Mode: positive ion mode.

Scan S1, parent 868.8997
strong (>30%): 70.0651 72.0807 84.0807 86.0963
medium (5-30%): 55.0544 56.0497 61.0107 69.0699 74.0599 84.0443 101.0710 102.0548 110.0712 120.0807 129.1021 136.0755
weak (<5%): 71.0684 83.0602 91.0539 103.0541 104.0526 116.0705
By mass alone: 136.0755 C8H10NO+, 110.0712 C5H8N3+, 102.0548 C4H8NO2+, 101.0710 C4H9N2O+, 86.0963 C5H12N+, 84.0807 C5H10N+, 84.0443 C4H6NO+, 74.0599 C3H8NO+, 72.0807 C4H10N+, 70.0651 C4H8N+, 69.0699 C5H9+, 56.0497 C3H6N+, 55.0544 C4H7+. Formula: undetermined. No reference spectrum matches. Retention time: 5.2 min.

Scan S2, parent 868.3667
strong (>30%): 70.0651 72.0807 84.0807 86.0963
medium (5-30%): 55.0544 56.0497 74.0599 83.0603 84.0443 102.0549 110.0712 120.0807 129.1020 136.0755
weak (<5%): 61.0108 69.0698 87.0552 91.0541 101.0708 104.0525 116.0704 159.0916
By mass alone: 136.0755 C8H10NO+, 110.0712 C5H8N3+, 102.0549 C4H8NO2+, 86.0963 C5H12N+, 84.0807 C5H10N+, 84.0443 C4H6NO+, 83.0603 C4H7N2+, 74.0599 C3H8NO+, 72.0807 C4H10N+, 70.0651 C4H8N+, 56.0497 C3H6N+, 55.0544 C4H7+. Formula: undetermined. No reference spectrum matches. Retention time: 5.2 min.

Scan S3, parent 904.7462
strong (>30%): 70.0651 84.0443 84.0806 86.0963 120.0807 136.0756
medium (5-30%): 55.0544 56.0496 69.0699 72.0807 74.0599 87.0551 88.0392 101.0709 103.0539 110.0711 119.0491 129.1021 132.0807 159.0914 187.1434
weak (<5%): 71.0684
By mass alone: 159.0914 C10H11N2+, 136.0756 C8H10NO+, 132.0807 C9H10N+, 110.0711 C5H8N3+, 103.0539 C8H7+, 101.0709 C4H9N2O+, 88.0392 C3H6NO2+, 87.0551 C3H7N2O+, 86.0963 C5H12N+, 84.0806 C5H10N+, 84.0443 C4H6NO+, 74.0599 C3H8NO+, 72.0807 C4H10N+, 70.0651 C4H8N+, 69.0699 C5H9+, 56.0496 C3H6N+, 55.0544 C4H7+. Formula: undetermined. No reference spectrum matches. Retention time: 5.2 min.

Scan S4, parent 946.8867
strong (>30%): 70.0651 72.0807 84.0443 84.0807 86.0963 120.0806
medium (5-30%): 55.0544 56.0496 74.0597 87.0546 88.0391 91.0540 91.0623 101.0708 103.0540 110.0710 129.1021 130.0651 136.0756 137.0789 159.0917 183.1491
By mass alone: 159.0917 C10H11N2+, 136.0756 C8H10NO+, 130.0651 C9H8N+, 110.0710 C5H8N3+, 103.0540 C8H7+, 101.0708 C4H9N2O+, 91.0540 C7H7+, 88.0391 C3H6NO2+, 87.0546 C3H7N2O+, 86.0963 C5H12N+, 84.0807 C5H10N+, 84.0443 C4H6NO+, 74.0597 C3H8NO+, 72.0807 C4H10N+, 70.0651 C4H8N+, 56.0496 C3H6N+, 55.0544 C4H7+. Formula: undetermined. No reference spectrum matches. Retention time: 5.1 min.

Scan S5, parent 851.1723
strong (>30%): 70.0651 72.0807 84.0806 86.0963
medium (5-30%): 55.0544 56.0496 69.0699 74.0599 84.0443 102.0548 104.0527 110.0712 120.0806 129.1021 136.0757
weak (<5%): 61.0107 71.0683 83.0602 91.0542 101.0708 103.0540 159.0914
By mass alone: 136.0757 C8H10NO+, 110.0712 C5H8N3+, 102.0548 C4H8NO2+, 86.0963 C5H12N+, 84.0806 C5H10N+, 84.0443 C4H6NO+, 74.0599 C3H8NO+, 72.0807 C4H10N+, 70.0651 C4H8N+, 69.0699 C5H9+, 56.0496 C3H6N+, 55.0544 C4H7+. Formula: undetermined. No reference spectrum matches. Retention time: 5.2 min.

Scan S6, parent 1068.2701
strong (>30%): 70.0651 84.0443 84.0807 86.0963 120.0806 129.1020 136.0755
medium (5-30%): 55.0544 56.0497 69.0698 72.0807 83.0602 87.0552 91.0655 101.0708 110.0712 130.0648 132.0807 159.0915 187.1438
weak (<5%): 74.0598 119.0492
By mass alone: 159.0915 C10H11N2+, 136.0755 C8H10NO+, 132.0807 C9H10N+, 130.0648 C9H8N+, 110.0712 C5H8N3+, 101.0708 C4H9N2O+, 87.0552 C3H7N2O+, 86.0963 C5H12N+, 84.0807 C5H10N+, 84.0443 C4H6NO+, 83.0602 C4H7N2+, 72.0807 C4H10N+, 70.0651 C4H8N+, 69.0698 C5H9+, 56.0497 C3H6N+, 55.0544 C4H7+. Formula: undetermined. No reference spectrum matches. Retention time: 5.1 min.

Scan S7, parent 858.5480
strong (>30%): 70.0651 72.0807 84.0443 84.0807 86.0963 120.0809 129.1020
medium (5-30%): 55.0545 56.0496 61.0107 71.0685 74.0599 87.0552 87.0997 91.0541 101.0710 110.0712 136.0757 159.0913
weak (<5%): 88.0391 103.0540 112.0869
By mass alone: 159.0913 C10H11N2+, 136.0757 C8H10NO+, 110.0712 C5H8N3+, 101.0710 C4H9N2O+, 91.0541 C7H7+, 87.0552 C3H7N2O+, 86.0963 C5H12N+, 84.0807 C5H10N+, 84.0443 C4H6NO+, 74.0599 C3H8NO+, 72.0807 C4H10N+, 70.0651 C4H8N+, 56.0496 C3H6N+, 55.0545 C4H7+. Formula: undetermined. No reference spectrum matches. Retention time: 5.2 min.

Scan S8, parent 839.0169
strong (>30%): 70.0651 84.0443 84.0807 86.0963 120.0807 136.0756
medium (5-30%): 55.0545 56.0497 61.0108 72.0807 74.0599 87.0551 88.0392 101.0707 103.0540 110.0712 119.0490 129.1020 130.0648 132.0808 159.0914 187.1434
By mass alone: 159.0914 C10H11N2+, 136.0756 C8H10NO+, 132.0808 C9H10N+, 130.0648 C9H8N+, 110.0712 C5H8N3+, 103.0540 C8H7+, 101.0707 C4H9N2O+, 88.0392 C3H6NO2+, 87.0551 C3H7N2O+, 86.0963 C5H12N+, 84.0807 C5H10N+, 84.0443 C4H6NO+, 74.0599 C3H8NO+, 72.0807 C4H10N+, 70.0651 C4H8N+, 56.0497 C3H6N+, 55.0545 C4H7+. Formula: undetermined. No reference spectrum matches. Retention time: 5.1 min.

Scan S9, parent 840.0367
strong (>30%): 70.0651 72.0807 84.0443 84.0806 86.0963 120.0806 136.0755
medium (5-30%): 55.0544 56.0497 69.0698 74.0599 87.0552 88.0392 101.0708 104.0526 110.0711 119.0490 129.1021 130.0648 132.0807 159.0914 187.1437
By mass alone: 159.0914 C10H11N2+, 136.0755 C8H10NO+, 132.0807 C9H10N+, 130.0648 C9H8N+, 110.0711 C5H8N3+, 101.0708 C4H9N2O+, 88.0392 C3H6NO2+, 87.0552 C3H7N2O+, 86.0963 C5H12N+, 84.0806 C5H10N+, 84.0443 C4H6NO+, 74.0599 C3H8NO+, 72.0807 C4H10N+, 70.0651 C4H8N+, 69.0698 C5H9+, 56.0497 C3H6N+, 55.0544 C4H7+. Formula: undetermined. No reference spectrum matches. Retention time: 5.1 min.

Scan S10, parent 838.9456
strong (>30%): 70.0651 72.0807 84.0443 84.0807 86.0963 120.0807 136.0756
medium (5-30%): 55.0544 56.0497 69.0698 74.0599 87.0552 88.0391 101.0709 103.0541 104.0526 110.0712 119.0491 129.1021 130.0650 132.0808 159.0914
By mass alone: 159.0914 C10H11N2+, 136.0756 C8H10NO+, 132.0808 C9H10N+, 130.0650 C9H8N+, 110.0712 C5H8N3+, 103.0541 C8H7+, 101.0709 C4H9N2O+, 88.0391 C3H6NO2+, 87.0552 C3H7N2O+, 86.0963 C5H12N+, 84.0807 C5H10N+, 84.0443 C4H6NO+, 74.0599 C3H8NO+, 72.0807 C4H10N+, 70.0651 C4H8N+, 69.0698 C5H9+, 56.0497 C3H6N+, 55.0544 C4H7+. Formula: undetermined. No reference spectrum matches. Retention time: 5.1 min.

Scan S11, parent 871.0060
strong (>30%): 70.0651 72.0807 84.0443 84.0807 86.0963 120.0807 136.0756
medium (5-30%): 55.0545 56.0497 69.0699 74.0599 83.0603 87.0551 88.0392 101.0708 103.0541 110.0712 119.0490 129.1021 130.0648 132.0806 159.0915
By mass alone: 159.0915 C10H11N2+, 136.0756 C8H10NO+, 132.0806 C9H10N+, 130.0648 C9H8N+, 110.0712 C5H8N3+, 103.0541 C8H7+, 101.0708 C4H9N2O+, 88.0392 C3H6NO2+, 87.0551 C3H7N2O+, 86.0963 C5H12N+, 84.0807 C5H10N+, 84.0443 C4H6NO+, 83.0603 C4H7N2+, 74.0599 C3H8NO+, 72.0807 C4H10N+, 70.0651 C4H8N+, 69.0699 C5H9+, 56.0497 C3H6N+, 55.0545 C4H7+. Formula: undetermined. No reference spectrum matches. Retention time: 5.1 min.

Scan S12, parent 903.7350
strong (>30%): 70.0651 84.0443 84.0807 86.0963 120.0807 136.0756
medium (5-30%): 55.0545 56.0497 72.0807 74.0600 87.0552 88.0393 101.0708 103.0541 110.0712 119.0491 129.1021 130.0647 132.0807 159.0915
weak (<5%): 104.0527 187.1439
By mass alone: 159.0915 C10H11N2+, 136.0756 C8H10NO+, 132.0807 C9H10N+, 130.0647 C9H8N+, 110.0712 C5H8N3+, 103.0541 C8H7+, 101.0708 C4H9N2O+, 88.0393 C3H6NO2+, 87.0552 C3H7N2O+, 86.0963 C5H12N+, 84.0807 C5H10N+, 84.0443 C4H6NO+, 74.0600 C3H8NO+, 72.0807 C4H10N+, 70.0651 C4H8N+, 56.0497 C3H6N+, 55.0545 C4H7+. Formula: undetermined. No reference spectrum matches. Retention time: 5.1 min.

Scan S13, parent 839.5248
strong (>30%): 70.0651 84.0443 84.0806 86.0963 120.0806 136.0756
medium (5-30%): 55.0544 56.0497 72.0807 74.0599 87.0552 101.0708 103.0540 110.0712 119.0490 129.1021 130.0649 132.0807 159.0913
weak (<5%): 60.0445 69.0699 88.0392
By mass alone: 159.0913 C10H11N2+, 136.0756 C8H10NO+, 132.0807 C9H10N+, 130.0649 C9H8N+, 110.0712 C5H8N3+, 103.0540 C8H7+, 101.0708 C4H9N2O+, 87.0552 C3H7N2O+, 86.0963 C5H12N+, 84.0806 C5H10N+, 84.0443 C4H6NO+, 74.0599 C3H8NO+, 72.0807 C4H10N+, 70.0651 C4H8N+, 56.0497 C3H6N+, 55.0544 C4H7+. Formula: undetermined. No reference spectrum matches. Retention time: 5.3 min.

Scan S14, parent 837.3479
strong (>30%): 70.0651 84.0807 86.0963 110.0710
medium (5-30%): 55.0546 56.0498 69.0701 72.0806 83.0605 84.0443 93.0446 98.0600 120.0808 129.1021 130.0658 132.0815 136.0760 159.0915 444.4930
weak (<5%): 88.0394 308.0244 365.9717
By mass alone: 159.0915 C10H11N2+, 136.0760 C8H10NO+, 110.0710 C5H8N3+, 98.0600 C5H8NO+, 93.0446 C5H5N2+, 86.0963 C5H12N+, 84.0807 C5H10N+, 84.0443 C4H6NO+, 83.0605 C4H7N2+, 72.0806 C4H10N+, 70.0651 C4H8N+, 69.0701 C5H9+, 56.0498 C3H6N+, 55.0546 C4H7+. Formula: undetermined. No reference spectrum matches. Retention time: 5.3 min.

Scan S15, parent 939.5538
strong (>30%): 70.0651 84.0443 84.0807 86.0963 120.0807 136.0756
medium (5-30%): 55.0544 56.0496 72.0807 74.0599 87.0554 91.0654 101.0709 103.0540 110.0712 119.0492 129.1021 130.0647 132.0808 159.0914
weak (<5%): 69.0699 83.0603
By mass alone: 159.0914 C10H11N2+, 136.0756 C8H10NO+, 132.0808 C9H10N+, 130.0647 C9H8N+, 110.0712 C5H8N3+, 103.0540 C8H7+, 101.0709 C4H9N2O+, 87.0554 C3H7N2O+, 86.0963 C5H12N+, 84.0807 C5H10N+, 84.0443 C4H6NO+, 74.0599 C3H8NO+, 72.0807 C4H10N+, 70.0651 C4H8N+, 56.0496 C3H6N+, 55.0544 C4H7+. Formula: undetermined. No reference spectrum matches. Retention time: 5.3 min.

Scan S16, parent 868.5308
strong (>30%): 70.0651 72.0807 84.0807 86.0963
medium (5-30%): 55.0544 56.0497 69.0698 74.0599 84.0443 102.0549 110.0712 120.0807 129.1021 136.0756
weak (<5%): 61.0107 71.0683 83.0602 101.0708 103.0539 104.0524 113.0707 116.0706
By mass alone: 136.0756 C8H10NO+, 110.0712 C5H8N3+, 102.0549 C4H8NO2+, 86.0963 C5H12N+, 84.0807 C5H10N+, 84.0443 C4H6NO+, 74.0599 C3H8NO+, 72.0807 C4H10N+, 70.0651 C4H8N+, 69.0698 C5H9+, 56.0497 C3H6N+, 55.0544 C4H7+. Formula: undetermined. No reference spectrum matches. Retention time: 5.1 min.

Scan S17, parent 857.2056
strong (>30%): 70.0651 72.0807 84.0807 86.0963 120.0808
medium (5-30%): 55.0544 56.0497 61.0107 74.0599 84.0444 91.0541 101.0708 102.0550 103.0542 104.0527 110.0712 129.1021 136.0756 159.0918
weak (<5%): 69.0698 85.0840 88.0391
By mass alone: 159.0918 C10H11N2+, 136.0756 C8H10NO+, 110.0712 C5H8N3+, 103.0542 C8H7+, 102.0550 C4H8NO2+, 101.0708 C4H9N2O+, 91.0541 C7H7+, 86.0963 C5H12N+, 84.0807 C5H10N+, 84.0444 C4H6NO+, 74.0599 C3H8NO+, 72.0807 C4H10N+, 70.0651 C4H8N+, 56.0497 C3H6N+, 55.0544 C4H7+. Formula: undetermined. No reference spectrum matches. Retention time: 5.2 min.

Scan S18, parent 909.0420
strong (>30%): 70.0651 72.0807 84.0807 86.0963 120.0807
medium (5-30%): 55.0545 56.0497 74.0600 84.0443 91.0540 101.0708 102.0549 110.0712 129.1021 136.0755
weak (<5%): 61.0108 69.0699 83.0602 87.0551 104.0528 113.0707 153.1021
By mass alone: 136.0755 C8H10NO+, 110.0712 C5H8N3+, 102.0549 C4H8NO2+, 101.0708 C4H9N2O+, 91.0540 C7H7+, 86.0963 C5H12N+, 84.0807 C5H10N+, 84.0443 C4H6NO+, 74.0600 C3H8NO+, 72.0807 C4H10N+, 70.0651 C4H8N+, 56.0497 C3H6N+, 55.0545 C4H7+. Formula: undetermined. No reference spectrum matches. Retention time: 5.2 min.

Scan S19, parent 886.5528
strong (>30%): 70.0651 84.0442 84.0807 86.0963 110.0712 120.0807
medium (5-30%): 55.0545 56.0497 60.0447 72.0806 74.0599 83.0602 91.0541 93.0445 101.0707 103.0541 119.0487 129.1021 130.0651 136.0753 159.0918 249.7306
By mass alone: 159.0918 C10H11N2+, 136.0753 C8H10NO+, 130.0651 C9H8N+, 110.0712 C5H8N3+, 103.0541 C8H7+, 101.0707 C4H9N2O+, 93.0445 C5H5N2+, 91.0541 C7H7+, 86.0963 C5H12N+, 84.0807 C5H10N+, 84.0442 C4H6NO+, 83.0602 C4H7N2+, 74.0599 C3H8NO+, 72.0806 C4H10N+, 70.0651 C4H8N+, 60.0447 C2H6NO+, 56.0497 C3H6N+, 55.0545 C4H7+. Formula: undetermined. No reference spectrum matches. Retention time: 5.2 min.

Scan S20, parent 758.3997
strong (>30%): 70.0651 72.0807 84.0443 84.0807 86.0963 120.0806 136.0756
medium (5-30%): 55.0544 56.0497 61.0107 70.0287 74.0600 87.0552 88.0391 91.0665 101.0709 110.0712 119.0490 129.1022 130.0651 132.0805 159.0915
By mass alone: 159.0915 C10H11N2+, 136.0756 C8H10NO+, 132.0805 C9H10N+, 130.0651 C9H8N+, 110.0712 C5H8N3+, 101.0709 C4H9N2O+, 88.0391 C3H6NO2+, 87.0552 C3H7N2O+, 86.0963 C5H12N+, 84.0807 C5H10N+, 84.0443 C4H6NO+, 74.0600 C3H8NO+, 72.0807 C4H10N+, 70.0651 C4H8N+, 70.0287 C3H4NO+, 56.0497 C3H6N+, 55.0544 C4H7+. Tentative formulas, best first: C43H56N3O9+ 0.14. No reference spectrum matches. Retention time: 5.1 min.

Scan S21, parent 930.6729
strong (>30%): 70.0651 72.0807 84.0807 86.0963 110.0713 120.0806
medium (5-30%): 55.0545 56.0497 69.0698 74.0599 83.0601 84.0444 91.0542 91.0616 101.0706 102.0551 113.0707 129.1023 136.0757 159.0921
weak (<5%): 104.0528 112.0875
By mass alone: 136.0757 C8H10NO+, 113.0707 C5H9N2O+, 110.0713 C5H8N3+, 102.0551 C4H8NO2+, 101.0706 C4H9N2O+, 91.0542 C7H7+, 86.0963 C5H12N+, 84.0807 C5H10N+, 84.0444 C4H6NO+, 83.0601 C4H7N2+, 74.0599 C3H8NO+, 72.0807 C4H10N+, 70.0651 C4H8N+, 69.0698 C5H9+, 56.0497 C3H6N+, 55.0545 C4H7+. Formula: undetermined. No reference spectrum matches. Retention time: 5.2 min.

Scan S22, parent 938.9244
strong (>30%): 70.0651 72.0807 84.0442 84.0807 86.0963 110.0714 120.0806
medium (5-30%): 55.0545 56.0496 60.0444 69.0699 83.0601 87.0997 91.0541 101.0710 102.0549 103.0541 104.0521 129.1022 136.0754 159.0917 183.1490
By mass alone: 159.0917 C10H11N2+, 136.0754 C8H10NO+, 110.0714 C5H8N3+, 103.0541 C8H7+, 102.0549 C4H8NO2+, 101.0710 C4H9N2O+, 91.0541 C7H7+, 86.0963 C5H12N+, 84.0807 C5H10N+, 84.0442 C4H6NO+, 83.0601 C4H7N2+, 72.0807 C4H10N+, 70.0651 C4H8N+, 69.0699 C5H9+, 60.0444 C2H6NO+, 56.0496 C3H6N+, 55.0545 C4H7+. Formula: undetermined. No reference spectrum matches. Retention time: 5.1 min.

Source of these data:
Organism or sample type: Mus musculus
Instrument: Q Exactive
Study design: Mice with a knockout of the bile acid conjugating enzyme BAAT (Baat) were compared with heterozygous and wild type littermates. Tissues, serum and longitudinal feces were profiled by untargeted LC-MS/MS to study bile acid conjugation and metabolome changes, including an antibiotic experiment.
Sample: material: liver; extract: 70% methanol; genotype: wild type
Title: BAAT knockout mouse metabolome
Keywords: Mouse, bile acid, BAAT
Accession: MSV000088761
